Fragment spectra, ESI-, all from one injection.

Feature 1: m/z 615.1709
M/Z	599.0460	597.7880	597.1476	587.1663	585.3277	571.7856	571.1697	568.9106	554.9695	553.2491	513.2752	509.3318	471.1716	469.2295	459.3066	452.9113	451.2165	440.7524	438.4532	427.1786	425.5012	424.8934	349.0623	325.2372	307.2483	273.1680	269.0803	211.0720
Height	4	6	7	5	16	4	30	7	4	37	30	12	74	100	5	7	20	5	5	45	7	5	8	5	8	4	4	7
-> Formula candidates: C22H37N2O14P2- (56% of fragment height). RT = 3812 s CE 35.

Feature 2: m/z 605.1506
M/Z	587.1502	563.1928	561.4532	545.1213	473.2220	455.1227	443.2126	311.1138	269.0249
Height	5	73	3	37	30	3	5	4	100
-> Ion formula C28H29O15-; adduct and structure open. A better scan would help confirm this. Much of the strong signal is not assigned to this ion. RT = 3820 s CE 35.

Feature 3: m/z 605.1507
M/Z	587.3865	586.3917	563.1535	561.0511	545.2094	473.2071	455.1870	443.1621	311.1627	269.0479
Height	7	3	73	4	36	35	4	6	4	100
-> Ion formula C28H29O15-; adduct and structure open. A better scan would help confirm this. Much of the strong signal is not assigned to this ion. RT = 3817 s CE 35.

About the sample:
Listed for the study as a whole: Petroselinum crispum, blank sample
Instrument: LTQ-FT (Thermo Fisher Scientific)
Sample: treatment: greenhouse grown, 15N labeled; cultivar: Paramount; tissue: shoot
Data set: LC-MS analysis of parsley
Accession: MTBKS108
